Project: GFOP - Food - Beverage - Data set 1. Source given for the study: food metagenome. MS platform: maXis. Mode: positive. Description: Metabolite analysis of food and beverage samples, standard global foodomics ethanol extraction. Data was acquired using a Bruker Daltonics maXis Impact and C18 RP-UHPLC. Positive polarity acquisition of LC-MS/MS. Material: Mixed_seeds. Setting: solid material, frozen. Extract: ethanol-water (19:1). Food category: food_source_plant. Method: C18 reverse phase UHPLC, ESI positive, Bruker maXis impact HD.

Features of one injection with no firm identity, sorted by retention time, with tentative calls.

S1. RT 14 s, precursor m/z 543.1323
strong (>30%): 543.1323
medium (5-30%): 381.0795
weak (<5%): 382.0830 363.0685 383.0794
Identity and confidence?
Ion formula probably C21H28NaO15+. Confidence 0.66.
Peak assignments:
363.0685 = C15H16NaO9+
381.0795 = C15H18NaO10+
383.0794 = C11H20NaO13+
543.1323 = C21H28NaO15+ (precursor)

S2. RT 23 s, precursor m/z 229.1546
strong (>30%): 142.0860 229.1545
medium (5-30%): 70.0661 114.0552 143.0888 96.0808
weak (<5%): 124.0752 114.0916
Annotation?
Tentatively Tmap, CC(C(=O)N1CCCC1C(=O)[O-])[N+](C)(C)C (C11H21N2O3, [M]+). Confidence 0.69.
Peak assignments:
96.0808 = C6H10N+
114.0552 = C5H8NO2+
124.0752 = C7H10NO+
142.0860 = C7H12NO2+ loss of C4H9NO
229.1545 = C11H21N2O3+ (precursor)
Possible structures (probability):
Tmap, CC(C(=O)N1CCCC1C(=O)[O-])[N+](C)(C)C as [M]+ 69%
C[N+](C)(C)CCC(=O)N1CCCC1C(=O)O as [M]+ (in silico) 3%
something else 28%

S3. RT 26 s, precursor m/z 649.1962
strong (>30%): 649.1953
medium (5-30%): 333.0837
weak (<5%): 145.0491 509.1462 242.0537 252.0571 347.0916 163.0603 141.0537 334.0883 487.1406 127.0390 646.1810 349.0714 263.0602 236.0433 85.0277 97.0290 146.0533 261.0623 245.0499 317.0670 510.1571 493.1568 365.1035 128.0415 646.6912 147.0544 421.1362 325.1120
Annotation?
Composition C25H38NaO18+; not identified further.

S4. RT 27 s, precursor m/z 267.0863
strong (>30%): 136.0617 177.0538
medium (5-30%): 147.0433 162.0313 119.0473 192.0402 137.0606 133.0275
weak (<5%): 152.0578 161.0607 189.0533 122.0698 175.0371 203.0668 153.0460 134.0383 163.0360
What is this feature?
Composition C13H15O6+; not identified further. This scan alone may not settle the call. Some main peaks are unassigned, so the spectrum may be mixed.

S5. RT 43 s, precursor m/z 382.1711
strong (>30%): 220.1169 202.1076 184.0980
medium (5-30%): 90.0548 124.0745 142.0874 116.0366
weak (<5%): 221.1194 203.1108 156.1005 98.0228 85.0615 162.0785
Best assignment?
Tentatively CC(C)(COC1OC(CO)C(O)C(O)C1O)C(O)C(=O)NCCC(=O)O or a related isomer (C15H27NO10, [M+H]+). Likely class: Fatty Acyls. This scan alone may not settle the call. Confidence 0.62.
Peak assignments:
90.0548 = C3H8NO2+
202.1076 = C9H16NO4+
220.1169 = C9H18NO5+
Possible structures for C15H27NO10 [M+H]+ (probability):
CC(C)(COC1OC(CO)C(O)C(O)C1O)C(O)C(=O)NCCC(=O)O 21%
something else 79%

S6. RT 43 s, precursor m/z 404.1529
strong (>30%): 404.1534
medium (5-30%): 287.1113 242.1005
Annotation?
Ion formula probably C15H27NNaO10+. Confidence 0.69.
Peak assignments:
242.1005 = C9H17NNaO5+
404.1534 = C15H27NNaO10+ (precursor)

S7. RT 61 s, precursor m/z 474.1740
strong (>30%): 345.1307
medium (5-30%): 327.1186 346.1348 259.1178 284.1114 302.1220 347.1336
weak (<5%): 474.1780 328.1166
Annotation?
[M+H]+ of C20H23N7O7, probably Folinic acid, Nc1nc(=O)c2c([nH]1)NCC(CNc1ccc(C(=O)NC(CCC(=O)O)C(=O)O)cc1)N2C=O. Likely class: Carboxylic acids and derivatives. Confidence 0.74.
Peak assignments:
345.1307 = C15H17N6O4+
474.1780 = C20H24N7O7+ (precursor)
Possible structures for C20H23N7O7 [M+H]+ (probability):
Folinic acid, Nc1nc(=O)c2c([nH]1)NCC(CNc1ccc(C(=O)NC(CCC(=O)O)C(=O)O)cc1)N2C=O 74%
CN1C(=O)c2nc(N)nc(=O)n2CC1CNc1ccc(C(=O)NC(CCC(=O)O)C(=O)O)cc1 5%
10-Formyltetrahydrofolate, Nc1nc2c(c(=O)[nH]1)NC(CN(C=O)c1ccc(C(=O)NC(CCC(=O)O)C(=O)O)cc1)CN2 3%
something else 18%

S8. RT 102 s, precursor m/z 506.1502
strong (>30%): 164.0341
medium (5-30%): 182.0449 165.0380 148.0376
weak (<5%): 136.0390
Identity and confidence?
[M+H]+ of C20H27NO14; probably DIBOA + O-Hex-Hex, O=C1C(OC2OC(CO)C(OC3OC(CO)C(O)C(O)C3O)C(O)C2O)Oc2ccccc2N1O or a near isomer. Likely class: Benzoxazines. Confidence 0.90.
Peak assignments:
136.0390 = C7H6NO2+
164.0341 = C8H6NO3+
182.0449 = C8H8NO4+
Possible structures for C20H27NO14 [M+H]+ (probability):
DIBOA + O-Hex-Hex, O=C1C(OC2OC(CO)C(OC3OC(CO)C(O)C(O)C3O)C(O)C2O)Oc2ccccc2N1O 18%
O=C1C(OC2OC(COC3OC(CO)C(O)C(O)C3O)C(O)C(O)C2O)Oc2ccccc2N1O (in silico) 4%
something else 78%

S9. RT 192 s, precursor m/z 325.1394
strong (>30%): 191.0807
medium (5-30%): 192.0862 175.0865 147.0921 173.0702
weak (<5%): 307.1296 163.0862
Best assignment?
[M+H]+ of C15H20N2O6, probably Quinoxalinedione + 2Methyl +, Cc1cc2[nH]c(=O)c(=O)n(CC(O)C(O)C(O)CO)c2cc1C. Likely class: Diazanaphthalenes. Confidence 0.79.
Peak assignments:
147.0921 = C9H11N2+
173.0702 = C10H9N2O+
175.0865 = C10H11N2O+
191.0807 = C10H11N2O2+
307.1296 = C15H19N2O5+ loss of H2O
Possible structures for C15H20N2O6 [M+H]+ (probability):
Quinoxalinedione + 2Methyl +, Cc1cc2[nH]c(=O)c(=O)n(CC(O)C(O)C(O)CO)c2cc1C 79%
Cc1cc2[nH]c(=O)c(=O)[nH]c2c(CC(O)C(O)C(O)CO)c1C 5%
something else 16%

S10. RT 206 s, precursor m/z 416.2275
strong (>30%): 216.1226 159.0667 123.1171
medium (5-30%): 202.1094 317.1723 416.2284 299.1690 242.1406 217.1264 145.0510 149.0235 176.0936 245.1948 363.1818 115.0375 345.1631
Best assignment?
Ion C20H34NO8+, likely [M+H]+ of C20H33NO8; structure open. This scan alone may not settle the call. Confidence 0.89.
Peak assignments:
123.1171 = C9H15+
149.0235 = C8H5O3+
216.1226 = C10H18NO4+
299.1690 = C12H27O8+
416.2284 = C20H34NO8+ (precursor)

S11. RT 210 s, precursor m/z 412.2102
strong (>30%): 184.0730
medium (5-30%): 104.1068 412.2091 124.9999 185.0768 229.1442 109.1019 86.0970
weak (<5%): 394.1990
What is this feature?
A weak lead: LPC 9:1;O, C17H34NO8P, [M+H]+. Confidence 0.51.
Peak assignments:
86.0970 = C5H12N+
104.1068 = C5H14NO+
109.1019 = C8H13+
124.9999 = C2H6O4P+
184.0730 = C5H15NO4P+
229.1442 = C12H21O4+
394.1990 = C17H33NO7P+ loss of H2O
412.2091 = C17H35NO8P+ (precursor)

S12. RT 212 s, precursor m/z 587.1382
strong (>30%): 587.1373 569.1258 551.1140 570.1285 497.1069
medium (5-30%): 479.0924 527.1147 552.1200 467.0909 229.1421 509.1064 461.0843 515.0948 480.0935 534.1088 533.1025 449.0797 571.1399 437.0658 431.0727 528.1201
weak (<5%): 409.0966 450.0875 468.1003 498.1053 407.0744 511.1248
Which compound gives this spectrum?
Tentatively Schaftoside, O=c1cc(-c2ccc(O)cc2)oc2c(C3OCC(O)C(O)C3O)c(O)c(C3OC(CO)C(O)C(O)C3O)c(O)c12 (C26H28O14, [M+Na]+). Likely class: Flavonoids. Confidence 0.60.
Peak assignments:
229.1421 = C12H21O4+
479.0924 = C23H20NaO10+
527.1147 = C24H24NaO12+ loss of C2H4O2
569.1258 = C26H26NaO13+ loss of H2O
587.1373 = C26H28NaO14+ (precursor)
Possible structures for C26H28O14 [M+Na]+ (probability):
Schaftoside, O=c1cc(-c2ccc(O)cc2)oc2c(C3OCC(O)C(O)C3O)c(O)c(C3OC(CO)C(O)C(O)C3O)c(O)c12 60%
Isoschaftoside, O=c1cc(-c2ccc(O)cc2)oc2c(C3OC(CO)C(O)C(O)C3O)c(O)c(C3OCC(O)C(O)C3O)c(O)c12 11%
COc1ccc(-c2cc(=O)c3c(O)c(C4OCC(O)C(O)C4O)c(O)c(C4OCC(O)C(O)C4O)c3o2)cc1O 3%
something else 26%

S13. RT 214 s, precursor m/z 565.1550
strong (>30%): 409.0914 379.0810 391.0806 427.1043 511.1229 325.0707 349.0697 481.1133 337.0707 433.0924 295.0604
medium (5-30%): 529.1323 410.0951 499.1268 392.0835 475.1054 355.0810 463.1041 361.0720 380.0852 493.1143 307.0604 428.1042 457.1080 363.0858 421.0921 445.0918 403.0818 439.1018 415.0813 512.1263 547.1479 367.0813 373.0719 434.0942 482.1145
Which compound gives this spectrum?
Composition C26H29O14+; not identified further.

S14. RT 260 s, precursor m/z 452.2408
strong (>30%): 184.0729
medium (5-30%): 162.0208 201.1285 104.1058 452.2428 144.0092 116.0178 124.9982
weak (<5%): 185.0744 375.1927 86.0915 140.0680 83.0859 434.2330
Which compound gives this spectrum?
Ion formula probably C20H39NO8P+. This ion alone may not settle the call. Confidence 0.76.
Peak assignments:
184.0729 = C5H15NO4P+
375.1927 = C18H32O6P+ loss of C2H7NO2
452.2428 = C20H39NO8P+ (precursor)

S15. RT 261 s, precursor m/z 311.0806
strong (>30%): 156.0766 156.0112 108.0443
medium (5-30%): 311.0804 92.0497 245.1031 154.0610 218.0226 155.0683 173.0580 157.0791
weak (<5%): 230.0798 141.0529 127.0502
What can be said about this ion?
[M+H]+ of C12H14N4O4S, probably Sulfadimethoxine, COc1cc(NS(=O)(=O)c2ccc(N)cc2)nc(OC)n1. Likely class: Benzene and substituted derivatives. Confidence 0.79.
Peak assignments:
92.0497 = C6H6N+
108.0443 = C6H6NO+
154.0610 = C6H8N3O2+
156.0112 = C6H6NO2S+
156.0766 = C6H10N3O2+
218.0226 = C6H8N3O4S+ loss of C6H7N
245.1031 = C12H13N4O2+ loss of H2O2S
311.0804 = C12H15N4O4S+ (precursor)
Possible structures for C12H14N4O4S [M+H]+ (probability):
Sulfadimethoxine, COc1cc(NS(=O)(=O)c2ccc(N)cc2)nc(OC)n1 79%
sulphamoprine, COc1cc(OC)nc(NS(=O)(=O)c2ccc(N)cc2)n1 9%
Sulfadoxine, COc1ncnc(NS(=O)(=O)c2ccc(N)cc2)c1OC 5%
something else 7%
